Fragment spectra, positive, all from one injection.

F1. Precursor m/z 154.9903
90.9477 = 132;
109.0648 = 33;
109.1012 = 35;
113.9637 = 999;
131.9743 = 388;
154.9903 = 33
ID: Reads as iron adduct ion (FeC4H7N2O+). Retention 888 s.

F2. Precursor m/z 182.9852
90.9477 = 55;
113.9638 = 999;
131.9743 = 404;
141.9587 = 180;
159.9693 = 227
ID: Reads as inorganic or metal-containing ion. Retention 888 s.

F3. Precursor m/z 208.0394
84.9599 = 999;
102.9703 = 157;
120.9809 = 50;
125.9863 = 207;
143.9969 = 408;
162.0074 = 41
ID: Reads as calcium adduct ion (CaC7H10N3O2+). Retention 893 s.

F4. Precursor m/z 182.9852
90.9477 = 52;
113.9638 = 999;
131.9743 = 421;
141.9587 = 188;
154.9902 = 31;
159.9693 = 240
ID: Reads as inorganic or metal-containing ion. Retention 894 s.

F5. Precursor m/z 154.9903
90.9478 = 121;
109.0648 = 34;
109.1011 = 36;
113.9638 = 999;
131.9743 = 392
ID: Reads as iron adduct ion (FeC4H7N2O+). Retention 899 s.

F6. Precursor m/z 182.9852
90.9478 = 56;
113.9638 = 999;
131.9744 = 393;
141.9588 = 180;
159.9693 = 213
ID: Reads as inorganic or metal-containing ion. Retention 899 s.

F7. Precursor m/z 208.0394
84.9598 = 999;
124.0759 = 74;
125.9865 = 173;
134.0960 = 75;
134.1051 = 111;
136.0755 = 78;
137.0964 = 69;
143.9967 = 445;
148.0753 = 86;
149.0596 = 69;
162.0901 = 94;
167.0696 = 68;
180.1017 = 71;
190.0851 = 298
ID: Reads as inorganic or metal-containing ion. A better scan would help confirm this. Retention 900 s.

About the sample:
Source given for the study: environmental samples
Mass spectrometer: Q Exactive
Preparation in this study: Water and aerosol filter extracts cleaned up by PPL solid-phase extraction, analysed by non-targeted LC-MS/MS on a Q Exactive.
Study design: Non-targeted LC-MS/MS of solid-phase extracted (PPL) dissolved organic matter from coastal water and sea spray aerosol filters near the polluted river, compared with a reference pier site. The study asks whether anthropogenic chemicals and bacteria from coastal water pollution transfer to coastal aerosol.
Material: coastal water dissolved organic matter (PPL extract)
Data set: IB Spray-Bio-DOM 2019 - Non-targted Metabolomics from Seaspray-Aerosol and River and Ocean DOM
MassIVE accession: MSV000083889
